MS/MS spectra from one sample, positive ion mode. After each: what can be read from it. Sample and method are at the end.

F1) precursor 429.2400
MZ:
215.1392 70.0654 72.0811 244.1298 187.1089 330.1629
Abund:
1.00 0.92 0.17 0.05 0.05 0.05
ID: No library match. No confident formula. By mass alone: 72.0811 C4H10N+, 70.0654 C4H8N+. Often a marker: 70.0654 (proline immonium); isomers are possible. Retention 67 s.

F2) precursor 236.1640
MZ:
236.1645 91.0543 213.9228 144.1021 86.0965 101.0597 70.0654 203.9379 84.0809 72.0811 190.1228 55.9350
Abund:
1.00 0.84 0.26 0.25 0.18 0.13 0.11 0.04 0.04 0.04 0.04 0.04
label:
[precursor] [C7H7+] - [C7H14NO2+ (C7H8 lost)] [C5H12N+] [C5H9O2+] [C4H8N+] - [C5H10N+] [C4H10N+] [C12H16NO+ (C2H6O lost)] -
ID: Ion C14H22NO2+, likely [M+H]+ of C14H21NO2; structure open. Confidence 0.74. Retention 68 s.

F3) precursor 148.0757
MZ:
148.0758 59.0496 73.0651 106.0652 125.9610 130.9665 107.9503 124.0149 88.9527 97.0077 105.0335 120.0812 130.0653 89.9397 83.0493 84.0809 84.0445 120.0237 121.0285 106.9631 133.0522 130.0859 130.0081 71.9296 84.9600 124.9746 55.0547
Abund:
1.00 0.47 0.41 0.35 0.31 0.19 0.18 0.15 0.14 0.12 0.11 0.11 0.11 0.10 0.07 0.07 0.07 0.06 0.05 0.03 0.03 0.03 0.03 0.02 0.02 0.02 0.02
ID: Ion C9H10NO+, likely [M+H]+ of C9H9NO; structure open. Retention 78 s.

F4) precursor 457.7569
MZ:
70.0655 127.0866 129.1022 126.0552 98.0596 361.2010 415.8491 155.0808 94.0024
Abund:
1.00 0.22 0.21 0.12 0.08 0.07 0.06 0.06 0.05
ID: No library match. No confident formula. By mass alone: 129.1022 C6H13N2O+, 127.0866 C6H11N2O+, 126.0552 C6H8NO2+, 70.0655 C4H8N+. Often a marker: 70.0655 (proline immonium); isomers are possible. Retention 79 s.

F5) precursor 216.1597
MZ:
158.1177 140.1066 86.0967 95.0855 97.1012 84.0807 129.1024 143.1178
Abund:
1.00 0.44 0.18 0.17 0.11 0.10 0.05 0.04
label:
[C8H16NO2+ (C3H6O lost)] [C8H14NO+ (C3H8O2 lost)] [C5H12N+] [C7H11+] [C7H13+] [C5H10N+] - -
ID: Tentatively CC(=O)CC(C)NCCCCCC(=O)O (C11H21NO3, [M+H]+). Confidence 0.53. Retention 81 s.
Possible structures for C11H21NO3 [M+H]+ (probability): 0.53 CC(=O)CC(C)NCCCCCC(=O)O; 0.47 none of these

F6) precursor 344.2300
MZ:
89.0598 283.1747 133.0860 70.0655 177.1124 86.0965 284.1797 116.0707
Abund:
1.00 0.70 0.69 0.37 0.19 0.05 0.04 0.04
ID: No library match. No confident formula. By mass alone: 133.0860 C6H13O3+, 89.0598 C4H9O2+, 70.0655 C4H8N+. Often a marker: 133.0860 (polyethylene glycol unit), 89.0598 (polyethylene glycol unit), 70.0655 (proline immonium); isomers are possible. Retention 83 s.

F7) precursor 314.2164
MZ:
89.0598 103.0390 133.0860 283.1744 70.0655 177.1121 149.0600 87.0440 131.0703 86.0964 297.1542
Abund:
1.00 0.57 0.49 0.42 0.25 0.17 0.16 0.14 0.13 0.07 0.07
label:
[C4H9O2+] [C4H7O3+] [C6H13O3+] [C12H27O7+ (CH5N lost)] - - [C9H9O2+] [C4H7O2+] [C6H11O3+] - -
ID: Tentative composition C13H32NO7+. Confidence 0.85. Retention 84 s.

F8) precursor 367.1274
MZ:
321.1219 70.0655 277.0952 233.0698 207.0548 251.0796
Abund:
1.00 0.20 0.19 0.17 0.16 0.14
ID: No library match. No confident formula. Mass differences fit CH2O2 to 321.1219. By mass alone: 70.0655 C4H8N+. Often a marker: 70.0655 (proline immonium); isomers are possible. Retention 84 s.

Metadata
Sample origin: Homo sapiens
Instrument: Q Exactive
Preparation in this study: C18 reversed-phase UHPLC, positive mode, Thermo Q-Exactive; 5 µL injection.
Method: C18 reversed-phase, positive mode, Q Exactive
Time: 16:00
Project: SEED - - part 1 Jan 2018
Tags: SEED, Human
Accession: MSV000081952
